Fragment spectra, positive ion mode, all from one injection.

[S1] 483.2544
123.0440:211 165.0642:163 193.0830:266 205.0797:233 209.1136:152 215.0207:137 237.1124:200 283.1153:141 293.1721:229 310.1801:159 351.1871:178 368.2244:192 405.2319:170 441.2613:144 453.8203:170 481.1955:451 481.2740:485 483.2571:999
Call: By mass alone: 123.0440 C7H7O2+. No formula scored well. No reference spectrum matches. It comes off at 13.9 min.

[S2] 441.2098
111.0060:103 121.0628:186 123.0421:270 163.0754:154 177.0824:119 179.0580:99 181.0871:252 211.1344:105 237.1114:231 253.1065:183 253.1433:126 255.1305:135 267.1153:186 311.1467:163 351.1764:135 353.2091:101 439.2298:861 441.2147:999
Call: No formula scored well. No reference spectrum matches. It comes off at 13.9 min.

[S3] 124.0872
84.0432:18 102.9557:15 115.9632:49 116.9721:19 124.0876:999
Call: Tentative composition C6H10N3+. This scan alone may not settle the call. It comes off at 13.9 min.

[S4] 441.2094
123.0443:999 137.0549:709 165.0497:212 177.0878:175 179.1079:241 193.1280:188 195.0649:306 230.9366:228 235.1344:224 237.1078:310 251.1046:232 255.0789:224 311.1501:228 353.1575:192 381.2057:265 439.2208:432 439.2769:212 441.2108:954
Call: By mass alone: 123.0443 C7H7O2+. No formula scored well. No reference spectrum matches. It comes off at 13.9 min.

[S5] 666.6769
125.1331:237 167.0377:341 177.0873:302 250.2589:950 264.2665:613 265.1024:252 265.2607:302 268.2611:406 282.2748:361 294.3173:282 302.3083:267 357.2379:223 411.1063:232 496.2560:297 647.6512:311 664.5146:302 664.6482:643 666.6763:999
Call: By mass alone: 125.1331 C9H17+. No formula scored well. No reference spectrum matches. It comes off at 13.9 min.

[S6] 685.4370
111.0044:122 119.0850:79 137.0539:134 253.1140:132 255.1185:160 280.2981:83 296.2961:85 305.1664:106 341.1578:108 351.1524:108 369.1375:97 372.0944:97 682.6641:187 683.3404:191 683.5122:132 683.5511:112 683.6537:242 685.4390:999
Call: Tentative composition C42H63NaO4P+. Another ion of the same compound would help confirm this. It comes off at 13.9 min.

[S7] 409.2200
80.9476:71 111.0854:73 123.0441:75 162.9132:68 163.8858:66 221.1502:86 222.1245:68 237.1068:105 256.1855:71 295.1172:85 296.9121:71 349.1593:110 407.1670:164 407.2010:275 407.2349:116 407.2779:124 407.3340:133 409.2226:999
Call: By mass alone: 123.0441 C7H7O2+. No formula scored well. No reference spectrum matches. It comes off at 14.0 min.

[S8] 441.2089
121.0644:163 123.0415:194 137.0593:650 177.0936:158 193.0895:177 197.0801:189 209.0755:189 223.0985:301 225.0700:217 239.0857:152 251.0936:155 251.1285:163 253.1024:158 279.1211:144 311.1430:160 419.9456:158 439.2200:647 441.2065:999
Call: No formula scored well. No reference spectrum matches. It comes off at 14.0 min.

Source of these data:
Organism or sample type: Citrus sinensis
Acquired on: maXis 4G
Preparation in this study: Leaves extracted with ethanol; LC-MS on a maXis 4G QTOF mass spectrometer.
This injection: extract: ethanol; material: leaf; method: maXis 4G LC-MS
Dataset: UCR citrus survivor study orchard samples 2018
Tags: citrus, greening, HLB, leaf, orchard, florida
